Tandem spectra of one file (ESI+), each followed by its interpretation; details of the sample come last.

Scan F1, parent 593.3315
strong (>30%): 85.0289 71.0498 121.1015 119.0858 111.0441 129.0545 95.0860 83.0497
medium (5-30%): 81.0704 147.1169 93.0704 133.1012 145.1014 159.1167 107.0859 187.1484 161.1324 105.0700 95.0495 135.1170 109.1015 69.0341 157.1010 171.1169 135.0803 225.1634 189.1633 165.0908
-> Ion formula probably C32H49O10+. Estimated probability 0.89. RT = 6.0 min.
Peak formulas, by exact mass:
- 69.0341 C4H5O+
- 71.0498 C4H7O+
- 81.0704 C6H9+
- 83.0497 C5H7O+
- 85.0289 C4H5O2+
- 93.0704 C7H9+
- 95.0495 C6H7O+
- 95.0860 C7H11+
- 105.0700 C8H9+
- 107.0859 C8H11+
- 109.1015 C8H13+
- 111.0441 C6H7O2+
- 119.0858 C9H11+
- 121.1015 C9H13+
- 129.0545 C6H9O3+
- 133.1012 C10H13+
- 135.0803 C9H11O+
- 135.1170 C10H15+
- 145.1014 C11H13+
- 147.1169 C11H15+
- 157.1010 C12H13+
- 159.1167 C12H15+
- 161.1324 C12H17+
- 165.0908 C10H13O2+
- 171.1169 C13H15+
- 187.1484 C14H19+
- 189.1633 C14H21+
- 225.1634 C17H21+

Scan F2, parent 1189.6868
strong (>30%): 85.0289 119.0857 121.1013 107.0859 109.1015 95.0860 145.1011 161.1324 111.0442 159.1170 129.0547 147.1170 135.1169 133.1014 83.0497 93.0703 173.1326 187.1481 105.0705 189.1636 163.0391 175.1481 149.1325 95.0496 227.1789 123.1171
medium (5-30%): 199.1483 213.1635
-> By mass alone: 173.1326 C13H17+, 161.1324 C12H17+, 159.1170 C12H15+, 149.1325 C11H17+, 147.1170 C11H15+, 145.1011 C11H13+, 135.1169 C10H15+, 133.1014 C10H13+, 129.0547 C6H9O3+, 123.1171 C9H15+, 121.1013 C9H13+, 119.0857 C9H11+, 111.0442 C6H7O2+, 109.1015 C8H13+, 107.0859 C8H11+, 95.0860 C7H11+, 95.0496 C6H7O+, 93.0703 C7H9+. RT = 6.2 min

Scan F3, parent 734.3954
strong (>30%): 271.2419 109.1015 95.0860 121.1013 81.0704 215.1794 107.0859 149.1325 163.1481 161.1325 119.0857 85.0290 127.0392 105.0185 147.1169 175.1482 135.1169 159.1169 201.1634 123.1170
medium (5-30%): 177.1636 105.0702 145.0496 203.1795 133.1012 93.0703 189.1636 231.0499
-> [M+NH4]+ of C35H56O15; a weak lead is Lyciumoside IX, C=CC(C)(CCC=C(C)CCC=C(C)CCC=C(C)COC1OC(CO)C(O)C(O)C1O)OC1OC(COC(=O)CC(=O)O)C(O)C(O)C1O or something close to it. Estimated probability 0.51. RT = 6.3 min.
Ranked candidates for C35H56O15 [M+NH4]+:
- Lyciumoside IX, C=CC(C)(CCC=C(C)CCC=C(C)CCC=C(C)COC1OC(CO)C(O)C(O)C1O)OC1OC(COC(=O)CC(=O)O)C(O)C(O)C1O 0.11
- other 0.89
Peak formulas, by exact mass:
- 81.0704 C6H9+
- 85.0290 C4H5O2+
- 93.0703 C7H9+
- 95.0860 C7H11+
- 105.0185 C3H5O4+
- 105.0702 C8H9+
- 107.0859 C8H11+
- 109.1015 C8H13+
- 119.0857 C9H11+
- 121.1013 C9H13+
- 123.1170 C9H15+
- 127.0392 C6H7O3+
- 133.1012 C10H13+
- 135.1169 C10H15+
- 145.0496 C6H9O4+
- 147.1169 C11H15+
- 149.1325 C11H17+
- 159.1169 C12H15+
- 161.1325 C12H17+
- 163.1481 C12H19+
- 175.1482 C13H19+
- 177.1636 C13H21+
- 189.1636 C14H21+
- 201.1634 C15H21+
- 203.1795 C15H23+
- 215.1794 C16H23+
- 231.0499 C9H11O7+
- 271.2419 C20H31+

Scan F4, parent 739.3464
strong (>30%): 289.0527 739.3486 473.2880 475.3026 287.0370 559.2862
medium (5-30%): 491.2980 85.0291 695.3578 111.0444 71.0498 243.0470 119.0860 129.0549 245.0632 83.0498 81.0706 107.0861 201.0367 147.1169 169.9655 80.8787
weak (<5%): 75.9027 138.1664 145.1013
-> Precursor loses CO2 to 695.3578. By mass alone: 147.1169 C11H15+, 129.0549 C6H9O3+, 119.0860 C9H11+, 111.0444 C6H7O2+. RT = 6.3 min

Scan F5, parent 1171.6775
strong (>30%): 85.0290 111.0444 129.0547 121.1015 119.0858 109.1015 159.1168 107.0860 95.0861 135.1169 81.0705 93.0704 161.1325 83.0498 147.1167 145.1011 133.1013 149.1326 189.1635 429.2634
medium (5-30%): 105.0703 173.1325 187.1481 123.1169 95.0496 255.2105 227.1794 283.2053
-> By mass alone: 173.1325 C13H17+, 161.1325 C12H17+, 159.1168 C12H15+, 149.1326 C11H17+, 147.1167 C11H15+, 145.1011 C11H13+, 135.1169 C10H15+, 133.1013 C10H13+, 129.0547 C6H9O3+, 123.1169 C9H15+, 121.1015 C9H13+, 119.0858 C9H11+, 111.0444 C6H7O2+, 109.1015 C8H13+, 107.0860 C8H11+, 105.0703 C8H9+, 95.0861 C7H11+, 95.0496 C6H7O+, 93.0704 C7H9+. RT = 6.3 min

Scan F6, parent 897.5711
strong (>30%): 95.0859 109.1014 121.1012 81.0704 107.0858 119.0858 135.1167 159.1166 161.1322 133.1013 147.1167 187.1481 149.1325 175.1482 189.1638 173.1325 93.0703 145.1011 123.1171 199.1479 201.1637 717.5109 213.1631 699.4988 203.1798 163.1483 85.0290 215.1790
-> By mass alone: 173.1325 C13H17+, 163.1483 C12H19+, 161.1322 C12H17+, 159.1166 C12H15+, 149.1325 C11H17+, 147.1167 C11H15+, 145.1011 C11H13+, 135.1167 C10H15+, 133.1013 C10H13+, 123.1171 C9H15+, 121.1012 C9H13+, 119.0858 C9H11+, 109.1014 C8H13+, 107.0858 C8H11+, 95.0859 C7H11+, 93.0703 C7H9+. RT = 6.5 min

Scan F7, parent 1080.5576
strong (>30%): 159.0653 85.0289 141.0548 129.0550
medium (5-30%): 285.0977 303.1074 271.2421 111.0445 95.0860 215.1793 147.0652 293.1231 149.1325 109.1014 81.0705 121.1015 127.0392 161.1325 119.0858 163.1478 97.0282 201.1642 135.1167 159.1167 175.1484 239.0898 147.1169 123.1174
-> Ion formula probably C51H86NO23+. Estimated probability 0.83. RT = 6.5 min.
Peak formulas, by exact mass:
- 81.0705 C6H9+
- 85.0289 C4H5O2+
- 95.0860 C7H11+
- 97.0282 C5H5O2+
- 109.1014 C8H13+
- 111.0445 C6H7O2+
- 119.0858 C9H11+
- 121.1015 C9H13+
- 123.1174 C9H15+
- 127.0392 C6H7O3+
- 129.0550 C6H9O3+
- 135.1167 C10H15+
- 141.0548 C7H9O3+
- 147.0652 C6H11O4+
- 147.1169 C11H15+
- 149.1325 C11H17+
- 159.0653 C7H11O4+
- 159.1167 C12H15+
- 161.1325 C12H17+
- 163.1478 C12H19+
- 175.1484 C13H19+
- 201.1642 C15H21+
- 215.1793 C16H23+
- 271.2421 C20H31+
- 285.0977 C13H17O7+
- 293.1231 C12H21O8+
- 303.1074 C13H19O8+

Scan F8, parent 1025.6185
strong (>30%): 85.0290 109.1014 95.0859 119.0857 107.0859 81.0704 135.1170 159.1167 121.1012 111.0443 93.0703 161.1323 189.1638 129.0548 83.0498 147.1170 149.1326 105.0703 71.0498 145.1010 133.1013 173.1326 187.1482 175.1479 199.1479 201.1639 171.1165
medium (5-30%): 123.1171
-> By mass alone: 173.1326 C13H17+, 171.1165 C13H15+, 161.1323 C12H17+, 159.1167 C12H15+, 149.1326 C11H17+, 147.1170 C11H15+, 145.1010 C11H13+, 135.1170 C10H15+, 133.1013 C10H13+, 129.0548 C6H9O3+, 123.1171 C9H15+, 121.1012 C9H13+, 119.0857 C9H11+, 111.0443 C6H7O2+, 109.1014 C8H13+, 107.0859 C8H11+, 105.0703 C8H9+, 95.0859 C7H11+, 93.0703 C7H9+, 81.0704 C6H9+. RT = 6.6 min

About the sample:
Organism: Capsicum annuum
Instrument: Orbitrap Fusion
Study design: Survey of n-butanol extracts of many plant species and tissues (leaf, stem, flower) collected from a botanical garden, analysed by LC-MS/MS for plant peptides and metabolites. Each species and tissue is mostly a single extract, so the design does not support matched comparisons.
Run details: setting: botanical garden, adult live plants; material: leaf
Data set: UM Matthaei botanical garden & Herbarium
